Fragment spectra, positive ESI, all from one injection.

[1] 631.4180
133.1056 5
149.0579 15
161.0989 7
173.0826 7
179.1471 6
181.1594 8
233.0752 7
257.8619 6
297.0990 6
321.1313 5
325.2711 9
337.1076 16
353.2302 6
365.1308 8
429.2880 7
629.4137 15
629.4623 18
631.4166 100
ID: Tentative composition C35H60NaO8+. This ion alone may not settle the call. Retention 515 s.

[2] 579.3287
152.9940 8 C3H6O5P+
162.9790 7 C4H4O5P+
180.9889 42 C4H6O6P+
191.0095 5 C6H8O5P+
199.0015 7
207.0070 4
216.9897 9 C7H6O6P+
219.0064 12
234.9995 45 C7H8O7P+
237.0497 8
244.9848 22 C8H6O7P+
262.9942 100 C8H8O8P+
263.9955 6
281.0041 4 C8H10O9P+
319.0579 12
375.1188 5
393.1296 4
449.1909 5 C20H34O9P+
ID: Tentative composition C28H52O10P+. Retention 512 s.

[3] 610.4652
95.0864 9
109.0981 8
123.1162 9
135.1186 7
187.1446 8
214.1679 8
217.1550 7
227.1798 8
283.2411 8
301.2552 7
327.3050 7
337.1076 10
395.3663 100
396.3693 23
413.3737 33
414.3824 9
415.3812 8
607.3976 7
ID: C35H64NO7+; most likely C35H60O7 as [M+NH4]+. No structure assigned. Some main peaks are unassigned, so the spectrum may be mixed. Retention 505 s.

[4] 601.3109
179.0671 16 C8H12NaO3+
259.0331 26 C8H13NaO6P+
315.0952 54 C12H21NaO6P+
316.0998 7
365.1353 9 C15H26O8P+
427.1801 4
443.1797 11 C19H33NaO8P+
445.1976 5 C21H34O8P+
471.1755 18 C20H33NaO9P+
472.1774 4
499.2420 21
500.2458 8
501.2531 6
527.2383 20 C24H41NaO9P+ loss of C4H10O
528.2435 6
545.2487 26 C24H43NaO10P+ loss of C4H8
546.2496 4
601.3090 100 C28H51NaO10P+ precursor
ID: C28H51NaO10P+; most likely C28H51O10P as [M+Na]+. No structure assigned. Retention 511 s.

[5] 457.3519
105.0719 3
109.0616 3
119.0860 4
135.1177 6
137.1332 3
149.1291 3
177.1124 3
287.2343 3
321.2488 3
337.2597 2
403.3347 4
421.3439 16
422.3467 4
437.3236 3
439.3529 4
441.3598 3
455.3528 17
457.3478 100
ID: By mass alone: 119.0860 C9H11+. Retention 510 s.

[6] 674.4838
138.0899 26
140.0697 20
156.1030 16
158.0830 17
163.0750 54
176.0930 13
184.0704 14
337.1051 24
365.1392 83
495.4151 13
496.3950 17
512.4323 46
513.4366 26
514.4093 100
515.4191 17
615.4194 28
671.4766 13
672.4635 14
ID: Tentative composition C36H68NO10+. This scan alone may not settle the call. Retention 508 s.

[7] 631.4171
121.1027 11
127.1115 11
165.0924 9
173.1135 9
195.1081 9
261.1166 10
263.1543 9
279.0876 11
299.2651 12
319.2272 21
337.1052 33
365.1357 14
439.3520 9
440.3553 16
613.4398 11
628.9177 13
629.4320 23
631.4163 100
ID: Tentative composition C35H60NaO8+. This ion alone may not settle the call. Retention 517 s.

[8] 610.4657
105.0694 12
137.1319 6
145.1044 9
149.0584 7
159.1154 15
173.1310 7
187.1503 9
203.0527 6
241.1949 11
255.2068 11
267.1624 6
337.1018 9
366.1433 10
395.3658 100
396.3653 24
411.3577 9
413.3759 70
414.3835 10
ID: C35H64NO7+; most likely C35H60O7 as [M+NH4]+. No structure assigned. Retention 506 s.

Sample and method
Sample origin: Homo sapiens
Mass spectrometer: maXis
Study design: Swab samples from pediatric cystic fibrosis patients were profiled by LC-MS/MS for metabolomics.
Clinical group: pediatric cystic fibrosis
Method: maXis LC-MS/MS
Data set: Pediatric CF samples
Accession: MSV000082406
